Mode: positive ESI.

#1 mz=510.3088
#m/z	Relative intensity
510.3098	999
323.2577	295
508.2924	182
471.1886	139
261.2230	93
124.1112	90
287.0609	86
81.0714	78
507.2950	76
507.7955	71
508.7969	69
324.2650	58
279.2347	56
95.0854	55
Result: Small ions: 124.1112 C8H14N+, 95.0854 C7H11+. No confident formula. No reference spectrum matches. Observed at 5.8 min.

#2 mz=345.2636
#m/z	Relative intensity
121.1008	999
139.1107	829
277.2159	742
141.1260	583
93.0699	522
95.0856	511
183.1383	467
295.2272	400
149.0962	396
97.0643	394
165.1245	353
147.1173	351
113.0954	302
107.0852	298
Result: A weak lead: FA 18:1;O3 methyl ester, C19H36O5, [M+H]+. Observed at 5.9 min.
Fragment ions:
- m/z 93.0699 C7H9+
- m/z 95.0856 C7H11+
- m/z 97.0643 C6H9O+
- m/z 107.0852 C8H11+
- m/z 113.0954 C7H13O+
- m/z 121.1008 C9H13+
- m/z 139.1107 C9H15O+
- m/z 141.1260 C9H17O+
- m/z 147.1173 C11H15+
- m/z 149.0962 C10H13O+
- m/z 183.1383 C11H19O2+
- m/z 277.2159 C18H29O2+ (loss of CH8O3)

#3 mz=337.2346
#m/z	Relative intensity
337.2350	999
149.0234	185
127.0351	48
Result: Tentative composition C18H34NaO4+. This scan alone may not settle the call. Observed at 5.9 min.

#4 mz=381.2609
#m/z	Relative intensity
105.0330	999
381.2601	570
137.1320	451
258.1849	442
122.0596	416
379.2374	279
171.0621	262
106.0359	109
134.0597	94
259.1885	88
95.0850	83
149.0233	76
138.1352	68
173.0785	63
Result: Small ions: 137.1320 C10H17+, 122.0596 C7H8NO+, 95.0850 C7H11+. No confident formula. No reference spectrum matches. Observed at 6.0 min.

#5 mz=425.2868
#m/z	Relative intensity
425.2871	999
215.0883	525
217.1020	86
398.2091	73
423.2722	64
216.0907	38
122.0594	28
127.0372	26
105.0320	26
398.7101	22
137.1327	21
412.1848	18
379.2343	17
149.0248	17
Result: Likely formula C22H42O6 ([M+Na]+, ion C22H42NaO6+). Observed at 6.0 min.
Fragment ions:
- m/z 137.1327 C10H17+
- m/z 215.0883 C8H16NaO5+
- m/z 425.2871 C22H42NaO6+ (precursor)

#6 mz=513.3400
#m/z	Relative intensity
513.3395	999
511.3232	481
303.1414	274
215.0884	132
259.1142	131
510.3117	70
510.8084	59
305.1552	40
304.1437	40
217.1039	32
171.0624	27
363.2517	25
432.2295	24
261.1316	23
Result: Tentative composition C26H50NaO8+. Observed at 6.0 min.

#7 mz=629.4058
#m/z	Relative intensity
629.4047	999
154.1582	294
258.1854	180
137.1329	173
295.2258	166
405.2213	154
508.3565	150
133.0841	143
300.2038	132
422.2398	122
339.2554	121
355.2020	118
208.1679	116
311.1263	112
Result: Likely formula C38H52N4O4 ([M+H]+, ion C38H53N4O4+). This scan alone may not settle the call. Observed at 6.0 min.
Fragment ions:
- m/z 137.1329 C10H17+
- m/z 154.1582 C10H20N+
- m/z 208.1679 C11H20N4+•
- m/z 258.1854 C17H24NO+
- m/z 295.2258 C18H31O3+
- m/z 311.1263 C19H19O4+
- m/z 339.2554 C23H33NO+•
- m/z 355.2020 C24H25N3+•
- m/z 508.3565 C36H46NO+
- m/z 629.4047 C38H53N4O4+ (precursor)

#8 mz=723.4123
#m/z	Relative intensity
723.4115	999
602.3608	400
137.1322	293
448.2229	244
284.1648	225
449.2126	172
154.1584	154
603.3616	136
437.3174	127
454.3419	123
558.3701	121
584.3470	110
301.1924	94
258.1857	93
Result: Likely formula C43H54N4O6 ([M+H]+, ion C43H55N4O6+). Observed at 6.1 min.
Fragment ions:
- m/z 137.1322 C10H17+
- m/z 154.1584 C10H20N+
- m/z 437.3174 C33H41+
- m/z 454.3419 C28H44N3O2+
- m/z 584.3470 C36H46N3O4+
- m/z 602.3608 C41H48NO3+
- m/z 723.4115 C43H55N4O6+ (precursor)

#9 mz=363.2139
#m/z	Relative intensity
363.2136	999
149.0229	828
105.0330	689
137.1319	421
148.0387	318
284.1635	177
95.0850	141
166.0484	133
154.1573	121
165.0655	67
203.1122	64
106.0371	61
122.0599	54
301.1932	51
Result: Small ions: 137.1319 C10H17+, 122.0599 C7H8NO+, 95.0850 C7H11+. No confident formula. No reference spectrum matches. Observed at 6.1 min.

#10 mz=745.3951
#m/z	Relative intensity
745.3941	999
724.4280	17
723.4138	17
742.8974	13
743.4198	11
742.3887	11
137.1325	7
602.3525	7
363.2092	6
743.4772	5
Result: Tentative composition C43H54N4NaO6+. Another ion of the same compound would help confirm this. Observed at 6.1 min.

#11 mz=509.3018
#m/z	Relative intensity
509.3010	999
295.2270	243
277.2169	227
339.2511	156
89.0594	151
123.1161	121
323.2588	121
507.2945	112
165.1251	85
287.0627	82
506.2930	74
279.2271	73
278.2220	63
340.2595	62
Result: Small ions: 123.1161 C9H15+, 89.0594 C4H9O2+. Often a marker: 89.0594 (polyethylene glycol unit); isomers are possible. No confident formula. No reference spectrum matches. Observed at 6.1 min.

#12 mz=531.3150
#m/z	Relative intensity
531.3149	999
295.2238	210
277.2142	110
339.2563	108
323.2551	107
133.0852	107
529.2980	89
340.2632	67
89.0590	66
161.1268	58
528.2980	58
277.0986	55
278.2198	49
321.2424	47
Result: Small ions: 89.0590 C4H9O2+. Often a marker: 89.0590 (polyethylene glycol unit); isomers are possible. No confident formula. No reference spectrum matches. Observed at 6.1 min.

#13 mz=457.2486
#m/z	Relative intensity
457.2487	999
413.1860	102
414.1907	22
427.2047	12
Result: The ion is C29H33N2O3+. Likely class: Benzopyrans. Observed at 6.2 min.
Fragment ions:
- m/z 413.1860 C26H25N2O3+ (loss of C3H8)
- m/z 457.2487 C29H33N2O3+ (precursor)
Ranked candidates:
- CCN(CC)c1ccc2c(-c3ccccc3C(=O)OC)c3ccc(=[N+](CC)CC)cc-3oc2c1 as [M]+ 26%
- CCN(CC)c1ccc2c(c1)Oc1cc(N(CC)CC)ccc1C21OC(=O)c2cc(C)ccc21 as [M+H]+ 4%
- none of these 70%

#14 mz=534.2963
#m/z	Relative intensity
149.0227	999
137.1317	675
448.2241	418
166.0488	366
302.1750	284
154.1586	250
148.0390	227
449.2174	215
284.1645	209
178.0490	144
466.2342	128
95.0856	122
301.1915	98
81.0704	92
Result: Small ions: 154.1586 C10H20N+, 137.1317 C10H17+, 95.0856 C7H11+. No confident formula. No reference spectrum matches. Observed at 6.3 min.

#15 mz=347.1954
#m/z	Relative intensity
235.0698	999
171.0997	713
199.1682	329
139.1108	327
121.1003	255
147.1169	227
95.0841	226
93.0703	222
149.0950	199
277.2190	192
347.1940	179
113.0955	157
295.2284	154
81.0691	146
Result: Tentative composition C15H33NaO5P+. This scan alone may not settle the call. Observed at 6.3 min.
Fragment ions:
- m/z 81.0691 C6H9+
- m/z 93.0703 C7H9+
- m/z 113.0955 C7H13O+
- m/z 121.1003 C9H13+
- m/z 139.1108 C9H15O+
- m/z 147.1169 C11H15+
- m/z 149.0950 C10H13O+
- m/z 199.1682 C12H23O2+
- m/z 235.0698 C7H17NaO5P+
- m/z 347.1940 C15H33NaO5P+ (precursor)

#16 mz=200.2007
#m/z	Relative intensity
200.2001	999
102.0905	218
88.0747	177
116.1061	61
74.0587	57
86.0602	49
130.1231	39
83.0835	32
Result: Tentatively Dodecanamide, CCCCCCCCCCCC(N)=O or a related isomer (C12H25NO, [M+H]+). Observed at 6.3 min.
Fragment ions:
- m/z 86.0602 C4H8NO+
- m/z 88.0747 C4H10NO+
- m/z 102.0905 C5H12NO+ (loss of C7H14)
- m/z 116.1061 C6H14NO+ (loss of C6H12)
- m/z 130.1231 C7H16NO+ (loss of C5H10)
- m/z 200.2001 C12H26NO+ (precursor)
Ranked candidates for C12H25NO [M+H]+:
- Dodecanamide, CCCCCCCCCCCC(N)=O 57%
- none of these 43%

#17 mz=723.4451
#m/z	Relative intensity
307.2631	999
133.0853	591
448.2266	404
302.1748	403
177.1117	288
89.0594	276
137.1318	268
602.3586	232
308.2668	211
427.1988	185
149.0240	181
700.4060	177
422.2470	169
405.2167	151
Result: Small ions: 137.1318 C10H17+, 89.0594 C4H9O2+. Often a marker: 89.0594 (polyethylene glycol unit); isomers are possible. No confident formula. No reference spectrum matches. Observed at 6.4 min.

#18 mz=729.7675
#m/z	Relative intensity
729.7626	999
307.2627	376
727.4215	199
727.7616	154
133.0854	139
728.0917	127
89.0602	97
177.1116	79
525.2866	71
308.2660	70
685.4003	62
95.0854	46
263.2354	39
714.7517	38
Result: Small ions: 95.0854 C7H11+. No confident formula. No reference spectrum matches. Observed at 6.4 min.

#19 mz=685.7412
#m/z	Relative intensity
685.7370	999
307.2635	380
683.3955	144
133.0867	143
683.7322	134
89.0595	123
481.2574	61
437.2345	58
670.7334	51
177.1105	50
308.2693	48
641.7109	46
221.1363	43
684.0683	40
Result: Small ions: 89.0595 C4H9O2+. Often a marker: 89.0595 (polyethylene glycol unit); isomers are possible. No confident formula. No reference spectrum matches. Observed at 6.4 min.

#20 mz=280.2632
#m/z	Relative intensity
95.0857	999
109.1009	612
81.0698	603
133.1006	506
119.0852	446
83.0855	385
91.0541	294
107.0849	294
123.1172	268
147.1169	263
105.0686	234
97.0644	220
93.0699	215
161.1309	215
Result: The ion is C18H34NO+. Observed at 6.4 min.
Fragment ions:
- m/z 81.0698 C6H9+
- m/z 83.0855 C6H11+
- m/z 91.0541 C7H7+
- m/z 93.0699 C7H9+
- m/z 95.0857 C7H11+
- m/z 97.0644 C6H9O+
- m/z 105.0686 C8H9+
- m/z 107.0849 C8H11+
- m/z 109.1009 C8H13+
- m/z 119.0852 C9H11+
- m/z 123.1172 C9H15+
- m/z 147.1169 C11H15+

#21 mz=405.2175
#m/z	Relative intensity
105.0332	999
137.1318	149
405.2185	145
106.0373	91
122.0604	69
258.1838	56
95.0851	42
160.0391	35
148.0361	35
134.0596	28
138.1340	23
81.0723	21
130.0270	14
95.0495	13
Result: Likely formula C25H28N2O3 ([M+H]+, ion C25H29N2O3+). Observed at 6.5 min.
Fragment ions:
- m/z 95.0851 C7H11+
- m/z 105.0332 C7H5O+
- m/z 122.0604 C7H8NO+
- m/z 137.1318 C10H17+
- m/z 258.1838 C17H24NO+
- m/z 405.2185 C25H29N2O3+ (precursor)

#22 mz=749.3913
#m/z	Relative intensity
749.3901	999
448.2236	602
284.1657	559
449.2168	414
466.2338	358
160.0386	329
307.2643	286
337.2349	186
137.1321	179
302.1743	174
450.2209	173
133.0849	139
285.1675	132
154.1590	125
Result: Small ions: 154.1590 C10H20N+, 137.1321 C10H17+. No confident formula. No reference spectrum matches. Observed at 6.5 min.

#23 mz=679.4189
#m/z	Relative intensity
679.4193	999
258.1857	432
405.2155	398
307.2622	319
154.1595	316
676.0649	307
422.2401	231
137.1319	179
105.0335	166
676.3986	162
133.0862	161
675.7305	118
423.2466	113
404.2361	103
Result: Likely formula C42H54N4O4 ([M+H]+, ion C42H55N4O4+). This scan alone may not settle the call. Observed at 6.5 min.
Fragment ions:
- m/z 105.0335 C7H5O+
- m/z 137.1319 C10H17+
- m/z 154.1595 C10H20N+
- m/z 307.2622 C20H35O2+
- m/z 404.2361 C30H30N+
- m/z 405.2155 C25H29N2O3+
- m/z 679.4193 C42H55N4O4+ (precursor)

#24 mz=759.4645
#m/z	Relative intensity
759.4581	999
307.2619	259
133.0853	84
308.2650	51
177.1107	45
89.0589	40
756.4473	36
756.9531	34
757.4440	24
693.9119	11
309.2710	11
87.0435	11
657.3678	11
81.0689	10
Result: Small ions: 89.0589 C4H9O2+. Often a marker: 89.0589 (polyethylene glycol unit); isomers are possible. No confident formula. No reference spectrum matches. Observed at 6.5 min.

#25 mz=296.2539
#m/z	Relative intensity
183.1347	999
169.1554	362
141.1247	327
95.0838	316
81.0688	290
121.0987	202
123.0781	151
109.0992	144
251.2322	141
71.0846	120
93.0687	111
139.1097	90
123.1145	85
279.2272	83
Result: Losses from the precursor: CH3NO to 251.2322. No confident formula. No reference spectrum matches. Observed at 6.6 min.

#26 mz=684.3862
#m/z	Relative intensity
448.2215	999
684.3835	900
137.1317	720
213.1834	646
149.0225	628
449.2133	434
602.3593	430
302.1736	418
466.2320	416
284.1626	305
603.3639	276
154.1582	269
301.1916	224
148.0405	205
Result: Small ions: 154.1582 C10H20N+, 137.1317 C10H17+. No confident formula. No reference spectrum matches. Observed at 6.7 min.

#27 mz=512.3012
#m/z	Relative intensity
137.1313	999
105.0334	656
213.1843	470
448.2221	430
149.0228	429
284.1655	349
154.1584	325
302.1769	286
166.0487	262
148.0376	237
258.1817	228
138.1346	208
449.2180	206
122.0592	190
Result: Small ions: 154.1584 C10H20N+. No confident formula. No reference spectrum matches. Observed at 6.7 min.

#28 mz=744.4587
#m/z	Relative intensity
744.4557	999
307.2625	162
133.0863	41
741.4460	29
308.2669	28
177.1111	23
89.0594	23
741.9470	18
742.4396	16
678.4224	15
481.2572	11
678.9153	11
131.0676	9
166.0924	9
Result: Small ions: 89.0594 C4H9O2+. No confident formula. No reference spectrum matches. Observed at 6.7 min.

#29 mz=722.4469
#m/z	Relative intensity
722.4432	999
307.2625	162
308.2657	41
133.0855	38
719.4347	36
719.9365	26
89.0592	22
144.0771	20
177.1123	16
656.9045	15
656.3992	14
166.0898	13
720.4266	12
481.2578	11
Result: Small ions: 89.0592 C4H9O2+. No confident formula. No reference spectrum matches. Observed at 6.8 min.

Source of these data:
Source given for the study: Marine Sediment
Instrument: impact
Sample: extract: 50% methanol; method: C18 RP-UHPLC, positive mode, Bruker maXis Impact; material: marine reef sediment
Study: SEED Sediment Samples Dec 2018
MassIVE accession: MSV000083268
